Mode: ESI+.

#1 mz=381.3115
major	329.2476 346.2740 [C22H36NO2+ loss of H2O + NH3] 328.2633 [C22H34NO+ loss of 2 H2O + NH3] 381.3154 [C22H41N2O3+ (precursor)] 81.0700 [C6H9+] 210.1852 [C13H24NO+] 311.2370 95.0856 [C7H11+] 347.2581
moderate	93.0699 [C7H9+] 121.1012 [C9H13+] 109.1012 [C8H13+] 107.0852 [C8H11+] 135.1168 [C10H15+] 364.2840 [C22H38NO3+ loss of NH3] 131.0859 [C10H11+] 145.1014 [C11H13+] 133.1012 [C10H13+] 159.1172 [C12H15+] 105.0700 [C8H9+] 119.0854 [C9H11+] 185.1330 [C14H17+] 91.0542 [C7H7+] 249.1852 [C16H25O2+] 145.0431 109.0647 [C7H9O+] 173.1330 [C13H17+] 123.0803 [C8H11O+]
Call: Ion formula probably C22H41N2O3+. The call may need more than this one scan. Confidence 0.63. Elutes at 9.2 min.

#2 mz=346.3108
major	346.3105 [C23H40NO+ (precursor)] 91.0543 [C7H7+] 254.2479 [C16H32NO+ loss of C7H8]
minor	125.0597 293.2112 119.0855 [C9H11+] 227.2008 167.0703 146.0812 173.1173 109.1013 143.0702 95.0855 97.0650 311.2213 118.0861 155.1067 81.0701 93.0699 275.2014 163.1332 187.1327 99.0806 125.0961 99.0440
Call: Ion C23H40NO+, likely [M]+ of C23H40NO; structure open. Class: Benzene and substituted derivatives. Confidence 0.86. Elutes at 9.2 min.
Chance of each structure for C23H40NO [M]+: CC(=O)CCCCCCCCCCCC[N+](C)(C)Cc1ccccc1, p=0.06 | CCCCCCCCCCCC(=O)CC[N+](C)(C)Cc1ccccc1 (in silico), p=0.04 | CCCCCCCCC(=O)CCCCC[N+](C)(C)Cc1ccccc1 (in silico), p=0.03 | other, p=0.87

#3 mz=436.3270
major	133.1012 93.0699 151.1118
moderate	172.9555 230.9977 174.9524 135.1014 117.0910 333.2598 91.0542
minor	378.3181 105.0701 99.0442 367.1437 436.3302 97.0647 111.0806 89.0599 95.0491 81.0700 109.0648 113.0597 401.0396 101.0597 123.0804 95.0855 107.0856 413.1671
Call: Fragments with one fitting formula: 151.1118 C10H15O+, 135.1014 C6H15O3+, 133.1012 C10H13+, 117.0910 C6H13O2+, 93.0699 C7H9+, 91.0542 C7H7+. Formula candidates: C22H46NO7+ (score 0.32, explains 73%). Elutes at 9.3 min.

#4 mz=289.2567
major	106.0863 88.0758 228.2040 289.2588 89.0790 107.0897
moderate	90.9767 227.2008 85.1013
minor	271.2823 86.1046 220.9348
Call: Lauryl diethanolamide, CCCCCCCCCCCC(=O)N(CCO)CCO or a close isomer (C16H33NO3, [M+H]+). Class: Fatty Acyls. What was isolated is the M+1 isotope of that ion. Confidence 0.90. Elutes at 9.3 min.

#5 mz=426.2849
major	226.1803 [C13H24NO2+] 183.1018 [C10H15O3+]
moderate	165.0911 [C10H13O2+] 244.1910 [C13H26NO3+] 180.1747 [C12H22N+] 125.0594 [C7H9O2+] 97.0650 [C6H9O+] 81.0700 [C6H9+] 117.0911 [C6H13O2+] 137.0960 [C9H13O+] 123.0804 [C8H11O+] 95.0856 [C7H11+] 254.2487 [C16H32NO+] 93.0701 [C7H9+]
minor	107.0854 [C8H11+] 163.1483 [C12H19+] 99.0441 109.0649 148.0038 119.0856 171.1379 208.1691 109.1013 155.1070 181.1588 111.0805 121.1011 95.0493
Call: Ion C23H40NO6+, likely [M+H]+ of C23H39NO6; structure open. Confidence 0.83. Elutes at 9.3 min.

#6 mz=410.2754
major	123.0804 [C8H11O+] 101.0598 [C5H9O2+] 121.1012 [C9H13+]
moderate	97.0649 [C6H9O+] 99.0441 [C5H7O2+] 163.1330 [C8H19O3+] 113.0596 [C6H9O2+] 89.0598 [C4H9O2+] 131.0704 [C6H11O3+] 159.0752 181.1223 [C11H17O2+] 93.0701 [C7H9+] 141.0913 [C8H13O2+] 87.0442 [C4H7O2+]
minor	85.0649 [C5H9O+] 226.1802 201.0761 [C9H13O5+] 149.0961 [C10H13O+] 107.0704 [C4H11O3+] 111.0805 [C7H11O+] 107.0855 95.0493 95.0856 79.0544 231.1233 109.0649 99.0801 81.0700
Call: Ion C19H40NO8+, likely [M+NH4]+ of C19H36O8; structure open. Confidence 0.78. Elutes at 9.3 min.

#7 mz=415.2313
major	227.1256 [C10H20NaO4+] 241.1410 [C11H22NaO4+]
moderate	269.1362 [C12H22NaO5+] 89.0598 [C4H9O2+] 133.0857 [C6H13O3+] 240.2327 137.0576 [C6H10NaO2+] 123.0419 [C5H8NaO2+] 275.0893 341.1940 [C16H30NaO6+ loss of C3H6O2] 268.1257 97.0650 [C6H9O+] 229.1417 [C10H22NaO4+] 95.0856 [C7H11+] 123.0805 [C8H11O+] 101.0598 [C5H9O2+] 107.0858 [C8H11+] 197.0792 [C8H14NaO4+] 85.0649 [C5H9O+] 109.0649 [C7H9O+]
minor	111.0801 [C7H11O+] 368.9637 99.0442 [C5H7O2+] 93.0702 [C7H9+] 123.1168 [C9H15+] 109.1013 [C8H13+] 99.0805 [C6H11O+] 119.0859 [C9H11+]
Call: Ion C19H36NaO8+, likely [M+Na]+ of C19H36O8; structure open. Another ion of the same compound would help confirm this. Confidence 0.72. Elutes at 9.3 min.

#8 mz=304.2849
major	304.2848 [C17H38NO3+ (precursor)] 122.0812 [C4H12NO3+]
moderate	85.1013 [C6H13+] 86.0600 [C4H8NO+]
minor	118.0863 [C5H12NO2+] 251.2003 256.2622 127.1117 [C8H15O+] 276.1938 269.2110 233.1900 109.1012 95.0855 157.0499 81.0700 121.1011 123.0806 175.0601 135.0809 125.0966 113.0593 93.0699 107.0858 104.0707 91.0541 109.0647 207.0016 127.0751
Call: Ion C17H38NO3+, likely [M+H]+ of C17H37NO3; structure open. Confidence 0.78. Elutes at 9.4 min.
Chance of each structure for C17H37NO3 [M+H]+: N,N-bis(2-hydroxyethyl)tridecan-1-amine oxide, CCCCCCCCCCCCC[N+]([O-])(CCO)CCO, p=0.46 | other, p=0.54

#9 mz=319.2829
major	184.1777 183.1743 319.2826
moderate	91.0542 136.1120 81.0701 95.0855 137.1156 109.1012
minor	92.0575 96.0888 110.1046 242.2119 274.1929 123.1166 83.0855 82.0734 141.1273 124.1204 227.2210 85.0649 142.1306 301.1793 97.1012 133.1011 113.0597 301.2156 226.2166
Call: Fragments with one fitting formula: 109.1012 C8H13+, 95.0855 C7H11+, 91.0542 C7H7+, 81.0701 C6H9+. Elutes at 9.4 min.

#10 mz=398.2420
major	398.2420 [C21H33N3NaO3+ (precursor)] 357.1109
moderate	154.1228 [C9H16NO+] 99.0440 [C5H7O2+] 107.0856 [C8H11+] 95.0854 [C7H11+] 133.1013 [C10H13+] 93.0701 [C7H9+] 111.0806 [C7H11O+] 153.0913 [C9H13O2+]
minor	172.1340 [C9H18NO2+] 91.0544 [C7H7+] 109.1011 [C8H13+] 135.0805 [C9H11O+] 123.0807 [C8H11O+] 81.0701 [C6H9+] 97.0649 [C6H9O+] 85.0650 [C5H9O+] 228.1293 380.3177 109.0650 [C7H9O+] 113.0600 [C6H9O2+] 125.0965 [C8H13O+] 140.1075 [C8H14NO+] 95.0491 [C6H7O+] 167.1074 [C10H15O2+] 101.0600 [C5H9O2+] 227.1260 [C10H17N3O3+•]
Call: Ion C21H33N3NaO3+, likely [M+Na]+ of C21H33N3O3; structure open. Another ion of the same compound would help confirm this. Confidence 0.81. Elutes at 9.5 min.

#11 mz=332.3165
major	332.3162 [C19H42NO3+ (precursor)] 270.2795 [C17H36NO+ loss of C2H6O2]
moderate	174.9528 87.0442 [C4H7O2+] 88.0759 [C4H10NO+] 102.0915 [C5H12NO+]
minor	314.3064 [C19H40NO2+ loss of H2O] 118.0865 [C5H12NO2+] 225.0238 109.1012 [C8H13+] 95.0856 81.0703 249.9843 121.1017 149.0598 251.2008 105.0340 113.0963 113.0600 127.1123 173.1175 125.0962 93.0703 109.0649 135.1170 135.0807 139.0754 112.1123
Call: Ion formula probably C19H42NO3+. Confidence 0.81. Elutes at 9.5 min.

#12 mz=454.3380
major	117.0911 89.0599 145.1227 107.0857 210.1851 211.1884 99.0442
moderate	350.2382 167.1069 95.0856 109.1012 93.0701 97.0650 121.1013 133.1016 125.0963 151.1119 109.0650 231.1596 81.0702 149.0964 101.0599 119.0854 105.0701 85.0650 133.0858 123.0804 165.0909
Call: Formula candidates: C22H48NO8+ (score 0.54, explains 90%). The first would be C22H44O8 as [M+NH4]+. Assuming C22H48NO8+: assigned ions: 231.1596 C12H23O4+, 210.1851 C13H24NO+, 167.1069 C10H15O2+, 165.0909 C10H13O2+, 151.1119 C10H15O+, 149.0964 C10H13O+, 145.1227 C8H17O2+, 133.1016 C10H13+, 133.0858 C6H13O3+, 125.0963 C8H13O+, 123.0804 C8H11O+, 121.1013 C9H13+, 119.0854 C9H11+, 117.0911 C6H13O2+, 109.1012 C8H13+, 109.0650 C7H9O+, 107.0857 C8H11+, 105.0701 C8H9+, 101.0599 C5H9O2+, 99.0442 C5H7O2+, 97.0650 C6H9O+, 95.0856 C7H11+, 93.0701 C7H9+, 89.0599 C4H9O2+, 85.0650 C5H9O+, 81.0702 C6H9+. Elutes at 9.5 min.

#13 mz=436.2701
major	355.2270 [C23H31O3+ loss of CH7NO3] 401.2324 [C24H33O5+ loss of H2O + NH3] 327.2320 [C22H31O2+] 373.2375 [C23H33O4+ loss of CH5NO2]
moderate	309.2215 [C22H29O+] 281.2264 [C21H29+] 121.1012 [C9H13+] 337.2163 [C23H29O2+ loss of CH9NO4] 419.2427 [C24H35O6+ loss of NH3] 273.1487 [C17H21O3+] 383.2220 [C24H31O4+ loss of 2 H2O + NH3] 173.1324 [C13H17+] 147.1168 [C11H15+] 95.0856 [C7H11+] 219.1381 [C14H19O2+]
minor	193.1223 [C12H17O2+] 107.0855 175.1481 109.1013 159.1169 135.1169 161.1327 119.0857 291.2111 285.1487 205.1222 133.1011 207.1380
Call: [M+NH4]+ of C24H34O6; a weak lead is CC(C)C1=CC23CCC4C(C)(C(=O)O)CCCC4(C)C2CC1C(C(=O)O)C3C(=O)O or something close to it. Confidence 0.51. Elutes at 9.5 min.
Chance of each structure for C24H34O6 [M+NH4]+: CC(C)C1=CC23CCC4C(C)(C(=O)O)CCCC4(C)C2CC1C(C(=O)O)C3C(=O)O, p=0.36 | CC(C)C1=CC23CCC4C(C)(C(=O)O)CCCC4(C)C2CC1C(OC=O)C3C(=O)O, p=0.06 | CC(C)C12C=C3C(CC4C(C)(C(=O)O)CCCC4(C)C3CC1)C(C(=O)O)C2C(=O)O, p=0.04 | other, p=0.54

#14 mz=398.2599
major	134.0965 [C9H12N+] 265.1701 [C18H21N2+]
moderate	105.0700 [C8H9+]
minor	117.0698 106.0652
Call: Ion formula probably C27H32N3+. Confidence 0.83. Elutes at 9.6 min.

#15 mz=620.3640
major	227.1281 [C12H19O4+] 415.2332 [C21H35O8+] 397.2218 [C21H33O7+] 189.1121 [C9H17O4+] 125.0961 [C8H13O+] 97.1012 [C7H13+]
moderate	567.3152 [C30H47O10+ loss of 2 H2O + NH3] 585.3244 153.0911 [C9H13O2+] 107.0856 [C8H11+] 89.0597 [C4H9O2+] 171.1017 [C9H15O3+] 83.0859 [C6H11+] 245.1383 [C12H21O5+] 379.2104 549.3067 [C30H45O9+ loss of H9NO3] 133.0860 [C6H13O3+] 135.0804 [C9H11O+] 99.0443 [C5H7O2+] 93.0699 [C7H9+] 81.0702 [C6H9+] 87.0442 [C4H7O2+] 97.0650 [C6H9O+] 123.0802 [C8H11O+] 241.1433 [C13H21O4+] 109.1009 [C8H13+] 109.0649 [C7H9O+] 111.0800 [C7H11O+]
Call: Ion formula probably C30H54NO12+. Elutes at 9.6 min.

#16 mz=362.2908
major	277.2164 [C18H29O2+ loss of CH11NO3] 295.2269 [C18H31O3+ loss of CH9NO2] 309.2426 [C19H33O3+ loss of 2 H2O + NH3] 113.0961 [C7H13O+] 85.1013 [C6H13+] 139.1118 [C9H15O+] 95.0856 [C7H11+]
moderate	121.1012 [C9H13+] 185.1173 [C10H17O3+] 125.0962 [C8H13O+] 217.1436 [C11H21O4+] 189.1123 [C9H17O4+] 165.1274 [C11H17O+] 81.0700 [C6H9+] 183.1380 [C11H19O2+] 107.0856 [C8H11+] 147.1169 [C11H15+] 149.0962 [C10H13O+] 93.0700 [C7H9+] 141.1273 [C9H17O+] 259.2057 [C18H27O+] 109.1013 [C8H13+] 155.1066 [C9H15O2+] 97.1012 [C7H13+] 167.1068 [C10H15O2+] 203.1276 [C10H19O4+] 99.0804 [C6H11O+] 193.1223 [C12H17O2+]
Call: Tentatively the lipid FA 18:1;O3 methyl ester (C19H36O5, [M+NH4]+). Confidence 0.56. Elutes at 9.6 min.

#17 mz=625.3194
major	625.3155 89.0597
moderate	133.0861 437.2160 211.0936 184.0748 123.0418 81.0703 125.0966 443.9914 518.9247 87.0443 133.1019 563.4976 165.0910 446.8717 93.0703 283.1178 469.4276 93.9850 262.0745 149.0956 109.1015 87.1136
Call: Fragments with one fitting formula: 133.0861 C6H13O3+, 125.0966 C8H13O+, 109.1015 C8H13+, 93.0703 C7H9+, 89.0597 C4H9O2+, 87.0443 C4H7O2+, 81.0703 C6H9+. Possible markers: 133.0861 (polyethylene glycol unit), 89.0597 (polyethylene glycol unit). Elutes at 9.6 min.

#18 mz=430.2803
major	117.0911 [C6H13O2+] 93.0700 [C7H9+] 123.0805 [C8H11O+] 121.0646 [C8H9O+] 107.0856 [C8H11+] 151.1122 [C10H15O+] 89.0598 [C4H9O2+] 99.0442 [C5H7O2+] 133.1010 [C10H13+] 125.0963 [C8H13O+] 95.0855 [C7H11+] 343.1277 81.0700 [C6H9+] 121.1015 [C9H13+]
moderate	113.0596 [C6H9O2+] 167.1066 [C10H15O2+] 109.1012 [C8H13+] 245.1369 97.0650 [C6H9O+] 123.1169 [C9H15+] 111.0805 [C7H11O+] 105.0700 [C8H9+] 119.0857 [C9H11+] 95.0491 [C6H7O+] 148.1120 109.0648 [C7H9O+] 99.0805 [C6H11O+] 137.0962 [C9H13O+]
Call: Ion C22H40NO7+, likely [M+NH4]+ of C22H36O7; structure open. Confidence 0.84. Elutes at 9.7 min.

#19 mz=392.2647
major	99.0441 [C5H7O2+] 113.0598 [C6H9O2+] 129.0182 [C5H5O4+] 105.0700 [C8H9+] 185.0811 [C9H13O4+] 271.1541
moderate	250.1781 121.0647 [C8H9O+] 85.0649 [C5H9O+] 89.0598 [C4H9O2+] 111.0805 [C7H11O+] 141.0550 [C7H9O3+] 165.0906 [C10H13O2+] 93.0699 [C7H9+] 155.0706 [C8H11O3+] 95.0856 [C7H11+] 107.0857 [C8H11+] 149.0600 [C9H9O2+] 109.0650 [C7H9O+] 149.0234 [C8H5O3+] 97.0648 [C6H9O+] 81.0702 [C6H9+] 123.0805 [C8H11O+] 125.0964 [C8H13O+]
minor	95.0493 [C6H7O+] 357.2282 [C19H33O6+ loss of H2O + NH3] 133.0858 [C6H13O3+] 259.1543 [C13H23O5+]
Call: Ion formula probably C19H38NO7+. Confidence 0.58. Elutes at 9.7 min.

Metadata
Mass spectrometer: Q Exactive
Run type: blank
Title: DOM - Patagonia Fjord
